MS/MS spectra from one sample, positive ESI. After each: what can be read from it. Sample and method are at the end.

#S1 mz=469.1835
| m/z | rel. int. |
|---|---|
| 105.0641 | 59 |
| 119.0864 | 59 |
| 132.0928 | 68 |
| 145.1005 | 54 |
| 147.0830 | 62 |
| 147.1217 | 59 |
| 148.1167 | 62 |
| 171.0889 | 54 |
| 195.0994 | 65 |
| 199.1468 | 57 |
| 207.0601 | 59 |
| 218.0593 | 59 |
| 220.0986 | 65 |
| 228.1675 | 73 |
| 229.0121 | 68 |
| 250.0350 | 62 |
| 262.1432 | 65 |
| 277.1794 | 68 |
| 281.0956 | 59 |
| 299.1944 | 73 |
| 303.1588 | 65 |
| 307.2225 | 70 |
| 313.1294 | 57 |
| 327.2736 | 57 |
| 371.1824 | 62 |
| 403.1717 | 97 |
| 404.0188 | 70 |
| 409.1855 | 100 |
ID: Best ion formula, uncertain: C24H30NaO8+. This scan alone may not settle the call. Elutes at 4.9 min.

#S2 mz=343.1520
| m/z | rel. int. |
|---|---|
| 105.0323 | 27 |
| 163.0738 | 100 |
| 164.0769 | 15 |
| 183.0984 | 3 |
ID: Likely Di(propylene glycol) dibenzoate, CC(COCC(C)OC(=O)c1ccccc1)OC(=O)c1ccccc1 or a close isomer (C20H22O5, [M+H]+). Likely class: Benzene and substituted derivatives. Confidence 0.82. Elutes at 1.4 min.
Structure candidates for C20H22O5 [M+H]+, most likely first: Di(propylene glycol) dibenzoate, CC(COCC(C)OC(=O)c1ccccc1)OC(=O)c1ccccc1, p=0.30; 2-(2-benzoyloxypropoxy)propyl benzoate, CC(COC(=O)c1ccccc1)OCC(C)OC(=O)c1ccccc1, p=0.11; 3-(3-benzoyloxypropoxy)propyl benzoate, O=C(OCCCOCCCOC(=O)c1ccccc1)c1ccccc1, p=0.10; 2-(1-benzoyloxypropan-2-yloxy)propyl benzoate, CC(COC(=O)c1ccccc1)OC(C)COC(=O)c1ccccc1, p=0.09; none of these, p=0.40

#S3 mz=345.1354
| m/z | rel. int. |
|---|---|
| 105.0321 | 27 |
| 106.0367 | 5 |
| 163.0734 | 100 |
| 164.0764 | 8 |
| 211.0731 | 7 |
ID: Best ion formula, uncertain: C19H21O6+. This scan alone may not settle the call. Confidence 0.75. Elutes at 2.6 min.

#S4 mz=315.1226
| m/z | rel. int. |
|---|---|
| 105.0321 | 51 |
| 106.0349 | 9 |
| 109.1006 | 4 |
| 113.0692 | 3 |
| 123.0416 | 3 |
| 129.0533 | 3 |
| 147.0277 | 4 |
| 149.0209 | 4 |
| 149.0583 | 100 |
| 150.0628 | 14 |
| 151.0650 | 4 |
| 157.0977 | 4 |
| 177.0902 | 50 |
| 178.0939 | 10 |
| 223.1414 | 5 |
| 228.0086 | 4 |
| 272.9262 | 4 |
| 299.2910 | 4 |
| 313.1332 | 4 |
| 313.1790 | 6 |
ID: Main product ions: 177.0902 C11H13O2+, 149.0583 C9H9O2+, 109.1006 C8H13+, 105.0321 C7H5O+. Tentatively Diethylene glycol dibenzoate, O=C(OCCOCCOC(=O)c1ccccc1)c1ccccc1 (C18H18O5, [M+H]+). Confidence 0.56. Elutes at 1.4 min.
Structure candidates for C18H18O5 [M+H]+, most likely first: Diethylene glycol dibenzoate, O=C(OCCOCCOC(=O)c1ccccc1)c1ccccc1, p=0.56; none of these, p=0.44

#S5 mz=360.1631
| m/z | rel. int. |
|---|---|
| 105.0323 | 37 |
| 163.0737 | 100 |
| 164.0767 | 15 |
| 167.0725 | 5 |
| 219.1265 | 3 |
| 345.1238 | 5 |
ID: Likely formula C16H22O8 ([M+NH4]+, ion C16H26NO8+). This scan alone may not settle the call. Confidence 0.74. Elutes at 2.2 min.

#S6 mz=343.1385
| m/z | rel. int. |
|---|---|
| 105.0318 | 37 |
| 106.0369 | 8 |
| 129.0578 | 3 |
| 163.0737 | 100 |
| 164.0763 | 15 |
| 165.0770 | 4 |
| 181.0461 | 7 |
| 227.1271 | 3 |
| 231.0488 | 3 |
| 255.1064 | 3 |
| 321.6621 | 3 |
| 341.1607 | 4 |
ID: Best ion formula, uncertain: C17H19N4O4+. This scan alone may not settle the call. Confidence 0.71. Elutes at 2.6 min.

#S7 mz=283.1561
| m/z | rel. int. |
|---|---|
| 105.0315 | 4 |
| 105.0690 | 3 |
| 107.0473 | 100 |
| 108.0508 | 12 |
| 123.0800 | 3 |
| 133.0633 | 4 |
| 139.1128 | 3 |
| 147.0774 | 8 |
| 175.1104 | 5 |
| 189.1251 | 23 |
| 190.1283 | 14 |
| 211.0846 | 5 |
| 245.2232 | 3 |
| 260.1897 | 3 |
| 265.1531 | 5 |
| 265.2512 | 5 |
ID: Fragments: 189.1251 C13H17O+, 175.1104 C12H15O+, 107.0473 C7H7O+. Best ion formula, uncertain: C15H23O5+. Confidence 0.61. Elutes at 3.5 min.

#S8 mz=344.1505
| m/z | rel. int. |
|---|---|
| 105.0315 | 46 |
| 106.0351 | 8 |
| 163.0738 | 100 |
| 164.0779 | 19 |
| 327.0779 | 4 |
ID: Best ion formula, uncertain: C19H22NO5+. This scan alone may not settle the call. Confidence 0.79. Elutes at 1.2 min.

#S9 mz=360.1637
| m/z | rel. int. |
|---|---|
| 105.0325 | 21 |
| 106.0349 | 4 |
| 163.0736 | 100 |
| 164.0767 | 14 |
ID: Best ion formula, uncertain: C16H26NO8+. This scan alone may not settle the call. Confidence 0.68. Elutes at 0.8 min.

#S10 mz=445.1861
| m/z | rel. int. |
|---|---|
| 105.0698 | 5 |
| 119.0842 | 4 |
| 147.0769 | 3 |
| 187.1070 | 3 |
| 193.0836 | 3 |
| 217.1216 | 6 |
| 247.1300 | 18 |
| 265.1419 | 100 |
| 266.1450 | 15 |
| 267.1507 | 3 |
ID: Best ion formula, uncertain: C22H30NaO8+. This scan alone may not settle the call. Confidence 0.63. Elutes at 2.4 min.

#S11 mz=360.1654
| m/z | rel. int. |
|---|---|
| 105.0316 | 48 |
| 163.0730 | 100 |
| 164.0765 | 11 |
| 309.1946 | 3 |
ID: Best ion formula, uncertain: C16H26NO8+. This scan alone may not settle the call. Confidence 0.70. Elutes at 4.5 min.

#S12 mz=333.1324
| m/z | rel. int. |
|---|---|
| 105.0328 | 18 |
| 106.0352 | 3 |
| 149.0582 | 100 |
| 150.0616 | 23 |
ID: Best ion formula, uncertain: C18H21O6+. This ion alone may not settle the call. Confidence 0.64. Elutes at 1.0 min.

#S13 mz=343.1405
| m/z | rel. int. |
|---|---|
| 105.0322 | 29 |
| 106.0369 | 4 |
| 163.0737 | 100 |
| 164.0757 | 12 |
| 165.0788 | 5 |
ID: Best ion formula, uncertain: C16H23O8+. This ion alone may not settle the call. Confidence 0.62. Elutes at 1.6 min.

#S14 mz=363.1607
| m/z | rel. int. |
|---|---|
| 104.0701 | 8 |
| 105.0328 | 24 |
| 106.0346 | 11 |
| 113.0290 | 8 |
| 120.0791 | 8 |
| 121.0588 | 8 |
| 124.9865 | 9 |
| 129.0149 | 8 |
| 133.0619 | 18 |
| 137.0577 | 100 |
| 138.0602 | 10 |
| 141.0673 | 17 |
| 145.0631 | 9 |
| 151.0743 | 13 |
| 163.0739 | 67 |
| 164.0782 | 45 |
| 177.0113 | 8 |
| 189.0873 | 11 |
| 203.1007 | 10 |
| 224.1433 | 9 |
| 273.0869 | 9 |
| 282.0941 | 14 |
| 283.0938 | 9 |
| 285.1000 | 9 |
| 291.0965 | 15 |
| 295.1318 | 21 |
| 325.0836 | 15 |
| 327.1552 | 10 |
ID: Best ion formula, uncertain: C20H24FO5+. This scan alone may not settle the call. Confidence 0.78. Elutes at 2.9 min.

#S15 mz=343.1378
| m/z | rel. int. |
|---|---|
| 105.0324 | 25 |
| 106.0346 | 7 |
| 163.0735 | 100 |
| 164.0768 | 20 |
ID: Losses from the precursor: C6H12O6 to 163.0735. Best ion formula, uncertain: C16H23O8+. This ion alone may not settle the call. Confidence 0.50. Elutes at 0.8 min.

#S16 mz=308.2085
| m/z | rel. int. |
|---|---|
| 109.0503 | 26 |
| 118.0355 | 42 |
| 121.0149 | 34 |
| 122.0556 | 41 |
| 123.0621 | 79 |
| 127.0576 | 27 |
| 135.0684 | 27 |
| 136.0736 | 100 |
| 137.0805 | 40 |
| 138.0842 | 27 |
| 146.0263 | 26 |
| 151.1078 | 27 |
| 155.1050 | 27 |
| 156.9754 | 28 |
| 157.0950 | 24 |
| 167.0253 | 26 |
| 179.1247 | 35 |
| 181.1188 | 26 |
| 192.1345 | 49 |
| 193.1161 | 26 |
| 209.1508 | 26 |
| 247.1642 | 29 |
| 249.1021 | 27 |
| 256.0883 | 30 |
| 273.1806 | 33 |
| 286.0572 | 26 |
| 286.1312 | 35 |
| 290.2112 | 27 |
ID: Best ion formula, uncertain: C14H30NO6+. This scan alone may not settle the call. Elutes at 3.6 min.

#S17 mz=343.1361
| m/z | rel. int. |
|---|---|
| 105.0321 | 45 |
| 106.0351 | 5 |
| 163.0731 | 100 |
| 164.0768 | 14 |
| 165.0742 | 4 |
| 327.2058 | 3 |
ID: Losses from the precursor: C6H12O6 to 163.0731. Best ion formula, uncertain: C16H23O8+. Confidence 0.65. Elutes at 2.2 min.
Structure candidates for C16H22O8 [M+H]+, most likely first: O=C(OCCCOC1OC(CO)C(O)C(O)C1O)c1ccccc1 (in silico), p=0.10; none of these, p=0.90

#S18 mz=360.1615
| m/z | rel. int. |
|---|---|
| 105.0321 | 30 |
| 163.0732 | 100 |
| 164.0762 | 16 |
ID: Best ion formula, uncertain: C16H26NO8+. This scan alone may not settle the call. Confidence 0.69. Elutes at 4.4 min.

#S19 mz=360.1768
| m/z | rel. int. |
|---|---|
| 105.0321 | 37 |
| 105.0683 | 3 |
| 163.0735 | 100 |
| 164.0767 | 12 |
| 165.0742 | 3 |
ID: Main product ions: 163.0735 C10H11O2+, 105.0321 C7H5O+. Likely Di(propylene glycol) dibenzoate, CC(COCC(C)OC(=O)c1ccccc1)OC(=O)c1ccccc1 or a close isomer (C20H22O5, [M+NH4]+). Likely class: Benzene and substituted derivatives. Confidence 0.81. Elutes at 1.7 min.
Structure candidates for C20H22O5 [M+NH4]+, most likely first: Di(propylene glycol) dibenzoate, CC(COCC(C)OC(=O)c1ccccc1)OC(=O)c1ccccc1, p=0.31; 2-(2-benzoyloxypropoxy)propyl benzoate, CC(COC(=O)c1ccccc1)OCC(C)OC(=O)c1ccccc1, p=0.14; 2-(1-benzoyloxypropan-2-yloxy)propyl benzoate, CC(COC(=O)c1ccccc1)OC(C)COC(=O)c1ccccc1, p=0.06; 3-(3-benzoyloxypropoxy)propyl benzoate, O=C(OCCCOCCCOC(=O)c1ccccc1)c1ccccc1, p=0.04; none of these, p=0.45

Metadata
Species: Homo sapiens
Mass spectrometer: maXis
Material: skin swab
Title: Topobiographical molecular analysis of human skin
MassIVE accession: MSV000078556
